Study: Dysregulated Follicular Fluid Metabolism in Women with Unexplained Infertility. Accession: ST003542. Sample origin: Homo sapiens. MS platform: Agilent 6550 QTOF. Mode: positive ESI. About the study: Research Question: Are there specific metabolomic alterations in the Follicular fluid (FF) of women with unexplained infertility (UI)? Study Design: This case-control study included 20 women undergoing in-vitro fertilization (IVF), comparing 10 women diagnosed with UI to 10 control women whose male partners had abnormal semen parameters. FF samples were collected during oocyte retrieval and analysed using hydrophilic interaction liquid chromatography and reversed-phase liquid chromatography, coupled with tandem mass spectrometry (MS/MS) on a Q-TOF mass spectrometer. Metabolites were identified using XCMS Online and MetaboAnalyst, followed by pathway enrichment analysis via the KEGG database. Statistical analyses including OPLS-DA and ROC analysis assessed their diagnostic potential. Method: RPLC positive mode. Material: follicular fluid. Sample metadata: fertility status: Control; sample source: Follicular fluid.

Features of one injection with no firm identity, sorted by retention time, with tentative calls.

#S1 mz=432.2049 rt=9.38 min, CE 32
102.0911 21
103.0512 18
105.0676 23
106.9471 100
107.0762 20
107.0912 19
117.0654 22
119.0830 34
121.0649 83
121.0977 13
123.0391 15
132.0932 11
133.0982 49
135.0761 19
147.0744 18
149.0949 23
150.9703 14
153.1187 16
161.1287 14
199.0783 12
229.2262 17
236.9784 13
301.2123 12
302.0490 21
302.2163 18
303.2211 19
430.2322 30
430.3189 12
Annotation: By mass alone: 147.0744 C5H11N2O3+, 102.0911 C5H12NO+. Formula: undetermined. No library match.

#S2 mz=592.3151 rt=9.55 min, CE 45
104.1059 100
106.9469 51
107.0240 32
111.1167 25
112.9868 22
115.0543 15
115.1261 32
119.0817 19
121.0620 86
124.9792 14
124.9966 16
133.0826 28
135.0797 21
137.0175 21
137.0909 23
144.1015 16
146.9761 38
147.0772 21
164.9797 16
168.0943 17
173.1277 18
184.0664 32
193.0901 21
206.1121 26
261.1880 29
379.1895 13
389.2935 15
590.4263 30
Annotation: By mass alone: 144.1015 C7H14NO2+, 135.0797 C9H11O+, 111.1167 C8H15+, 104.1059 C5H14NO+. Possible markers: 104.1059 (choline). Formula: undetermined. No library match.

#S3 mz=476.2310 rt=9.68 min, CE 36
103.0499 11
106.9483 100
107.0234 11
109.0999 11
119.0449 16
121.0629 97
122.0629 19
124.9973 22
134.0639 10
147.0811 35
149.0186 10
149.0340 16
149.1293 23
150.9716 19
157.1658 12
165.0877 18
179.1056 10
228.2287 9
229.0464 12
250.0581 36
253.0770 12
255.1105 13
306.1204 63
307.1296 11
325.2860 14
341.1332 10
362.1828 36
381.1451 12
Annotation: By mass alone: 109.0999 C8H13+. Formula: undetermined. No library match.

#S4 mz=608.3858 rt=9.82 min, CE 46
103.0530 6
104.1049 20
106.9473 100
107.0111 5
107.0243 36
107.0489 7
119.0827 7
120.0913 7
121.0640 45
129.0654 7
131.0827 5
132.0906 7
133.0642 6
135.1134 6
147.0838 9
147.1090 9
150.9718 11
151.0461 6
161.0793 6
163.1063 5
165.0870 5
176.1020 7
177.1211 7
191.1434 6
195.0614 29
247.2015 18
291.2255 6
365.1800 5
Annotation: By mass alone: 163.1063 C6H15N2O3+, 121.0640 C8H9O+, 107.0489 C7H7O+, 103.0530 C8H7+. Formula: undetermined. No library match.

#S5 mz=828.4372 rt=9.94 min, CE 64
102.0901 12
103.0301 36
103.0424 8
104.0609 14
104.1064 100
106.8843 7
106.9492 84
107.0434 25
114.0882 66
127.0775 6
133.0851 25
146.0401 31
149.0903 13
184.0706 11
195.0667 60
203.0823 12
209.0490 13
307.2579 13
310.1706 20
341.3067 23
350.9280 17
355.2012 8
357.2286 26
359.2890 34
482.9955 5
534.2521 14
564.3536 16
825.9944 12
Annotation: By mass alone: 149.0903 C5H13N2O3+, 133.0851 C6H13O3+, 104.1064 C5H14NO+. Possible markers: 133.0851 (polyethylene glycol unit), 104.1064 (choline). Formula: undetermined. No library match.

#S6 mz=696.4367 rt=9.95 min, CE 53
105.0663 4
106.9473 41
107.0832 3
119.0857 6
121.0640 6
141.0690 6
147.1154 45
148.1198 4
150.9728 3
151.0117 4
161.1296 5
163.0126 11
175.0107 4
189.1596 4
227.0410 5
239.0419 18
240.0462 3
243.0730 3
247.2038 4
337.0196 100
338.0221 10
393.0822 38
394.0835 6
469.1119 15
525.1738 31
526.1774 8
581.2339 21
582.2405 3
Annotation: By mass alone: 147.1154 C11H15+, 141.0690 C11H9+, 121.0640 C8H9O+. Formula: undetermined. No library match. The spectrum may be mixed.

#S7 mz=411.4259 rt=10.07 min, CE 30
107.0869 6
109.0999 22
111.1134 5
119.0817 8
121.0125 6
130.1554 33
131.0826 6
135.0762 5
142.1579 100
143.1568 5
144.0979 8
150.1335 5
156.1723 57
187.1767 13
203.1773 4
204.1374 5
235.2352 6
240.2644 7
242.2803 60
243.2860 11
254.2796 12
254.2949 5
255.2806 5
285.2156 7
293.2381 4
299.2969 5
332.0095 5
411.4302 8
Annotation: By mass alone: 142.1579 C9H20N+, 109.0999 C8H13+. Formula: undetermined. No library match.

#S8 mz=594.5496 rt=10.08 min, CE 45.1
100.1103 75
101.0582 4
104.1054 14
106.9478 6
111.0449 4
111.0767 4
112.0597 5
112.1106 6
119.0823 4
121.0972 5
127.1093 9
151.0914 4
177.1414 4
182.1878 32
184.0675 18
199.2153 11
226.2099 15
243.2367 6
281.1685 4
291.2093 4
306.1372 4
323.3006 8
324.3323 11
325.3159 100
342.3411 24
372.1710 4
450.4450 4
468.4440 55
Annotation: By mass alone: 112.1106 C7H14N+, 104.1054 C5H14NO+, 100.1103 C6H14N+. Formula: undetermined. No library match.

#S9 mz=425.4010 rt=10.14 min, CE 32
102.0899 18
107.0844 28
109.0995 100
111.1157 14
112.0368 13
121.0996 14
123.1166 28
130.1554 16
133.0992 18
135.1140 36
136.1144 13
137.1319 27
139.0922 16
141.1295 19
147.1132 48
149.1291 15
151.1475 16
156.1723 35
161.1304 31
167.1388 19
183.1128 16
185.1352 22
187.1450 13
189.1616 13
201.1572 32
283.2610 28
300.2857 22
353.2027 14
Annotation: By mass alone: 161.1304 C12H17+, 151.1475 C11H19+, 137.1319 C10H17+, 133.0992 C10H13+, 123.1166 C9H15+, 121.0996 C9H13+, 111.1157 C8H15+, 109.0995 C8H13+, 107.0844 C8H11+. Formula: undetermined. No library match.

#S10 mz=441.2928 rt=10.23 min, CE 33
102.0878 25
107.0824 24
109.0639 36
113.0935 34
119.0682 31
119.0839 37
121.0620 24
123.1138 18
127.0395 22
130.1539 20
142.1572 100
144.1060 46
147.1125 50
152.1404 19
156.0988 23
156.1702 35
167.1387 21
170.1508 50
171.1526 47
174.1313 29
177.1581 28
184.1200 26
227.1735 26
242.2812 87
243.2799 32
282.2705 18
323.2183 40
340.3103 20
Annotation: Ion formula probably C23H41N2O6+.

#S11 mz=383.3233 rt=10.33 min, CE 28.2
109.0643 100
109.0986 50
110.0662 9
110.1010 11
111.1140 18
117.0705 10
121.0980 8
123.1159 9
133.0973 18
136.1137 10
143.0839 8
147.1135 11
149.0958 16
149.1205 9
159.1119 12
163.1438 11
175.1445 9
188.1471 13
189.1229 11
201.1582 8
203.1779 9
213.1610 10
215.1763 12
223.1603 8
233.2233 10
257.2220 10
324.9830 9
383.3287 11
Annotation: By mass alone: 149.0958 C10H13O+, 143.0839 C11H11+, 123.1159 C9H15+, 109.0643 C7H9O+. Formula: undetermined. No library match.

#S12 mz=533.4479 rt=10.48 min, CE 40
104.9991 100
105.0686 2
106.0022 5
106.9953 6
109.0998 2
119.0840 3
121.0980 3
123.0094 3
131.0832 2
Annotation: Ion formula probably C29H61N2O6+. Another ion of the same compound would help confirm this. Much of the strong signal is not assigned to this ion.

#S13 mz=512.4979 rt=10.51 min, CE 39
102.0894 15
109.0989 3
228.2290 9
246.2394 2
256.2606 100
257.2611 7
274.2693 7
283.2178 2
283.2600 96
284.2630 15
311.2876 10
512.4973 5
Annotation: Composition C32H66NO3+; not identified further. This scan alone may not settle the call.
Peak formulas, by exact mass: 512.4973: C32H66NO3+ (precursor); 283.2600: C18H35O2+; 256.2606: C16H34NO+; 228.2290: C14H30NO+

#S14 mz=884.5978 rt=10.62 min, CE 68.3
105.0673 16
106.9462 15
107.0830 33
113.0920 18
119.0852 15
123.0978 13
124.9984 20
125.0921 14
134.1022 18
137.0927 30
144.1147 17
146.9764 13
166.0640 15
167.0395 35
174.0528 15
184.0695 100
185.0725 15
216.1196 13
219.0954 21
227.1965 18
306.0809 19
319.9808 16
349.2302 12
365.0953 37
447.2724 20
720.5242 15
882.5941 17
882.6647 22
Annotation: By mass alone: 119.0852 C9H11+. Formula: undetermined. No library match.

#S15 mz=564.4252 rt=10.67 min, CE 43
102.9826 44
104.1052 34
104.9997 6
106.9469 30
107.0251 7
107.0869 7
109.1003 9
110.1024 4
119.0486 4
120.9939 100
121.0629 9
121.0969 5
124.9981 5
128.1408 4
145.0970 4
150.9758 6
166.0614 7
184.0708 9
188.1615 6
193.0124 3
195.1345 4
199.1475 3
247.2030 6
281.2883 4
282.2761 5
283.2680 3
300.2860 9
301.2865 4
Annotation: By mass alone: 109.1003 C8H13+, 104.1052 C5H14NO+. Possible markers: 104.1052 (choline). Formula: undetermined. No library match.

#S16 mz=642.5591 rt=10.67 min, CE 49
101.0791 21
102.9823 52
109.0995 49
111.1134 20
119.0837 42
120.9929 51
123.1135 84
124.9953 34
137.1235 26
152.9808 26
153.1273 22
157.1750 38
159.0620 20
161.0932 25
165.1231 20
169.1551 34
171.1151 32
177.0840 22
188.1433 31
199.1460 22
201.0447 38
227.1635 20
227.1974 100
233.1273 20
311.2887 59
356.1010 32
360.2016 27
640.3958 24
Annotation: Ion formula probably C38H76NO6+. This scan alone may not settle the call. Much of the strong signal is not assigned to this ion.

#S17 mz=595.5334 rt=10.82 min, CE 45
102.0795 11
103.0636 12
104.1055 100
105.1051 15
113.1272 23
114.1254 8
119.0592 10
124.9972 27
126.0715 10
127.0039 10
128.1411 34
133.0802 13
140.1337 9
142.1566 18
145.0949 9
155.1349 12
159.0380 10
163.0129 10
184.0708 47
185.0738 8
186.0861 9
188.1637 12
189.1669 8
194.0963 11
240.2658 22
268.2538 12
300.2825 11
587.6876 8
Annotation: By mass alone: 119.0592 C7H7N2+, 104.1055 C5H14NO+. Possible markers: 104.1055 (choline). Formula: undetermined. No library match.

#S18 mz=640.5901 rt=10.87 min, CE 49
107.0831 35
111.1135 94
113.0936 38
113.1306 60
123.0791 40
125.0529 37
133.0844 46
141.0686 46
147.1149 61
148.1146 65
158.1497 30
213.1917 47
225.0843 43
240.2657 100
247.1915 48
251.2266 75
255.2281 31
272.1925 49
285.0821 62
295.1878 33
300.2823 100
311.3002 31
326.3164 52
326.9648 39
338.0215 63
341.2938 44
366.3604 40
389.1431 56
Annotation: By mass alone: 147.1149 C11H15+, 141.0686 C11H9+. Formula: undetermined. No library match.

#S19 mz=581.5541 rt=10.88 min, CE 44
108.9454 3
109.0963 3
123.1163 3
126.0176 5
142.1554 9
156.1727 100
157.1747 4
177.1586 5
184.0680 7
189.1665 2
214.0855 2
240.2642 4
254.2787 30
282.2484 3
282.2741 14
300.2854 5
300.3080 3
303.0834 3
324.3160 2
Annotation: Ion formula probably C36H73N2O3+. Another ion of the same compound would help confirm this.
Peak formulas, by exact mass: 300.2854: C18H38NO2+; 177.1586: C8H21N2O2+; 156.1727: C10H22N+
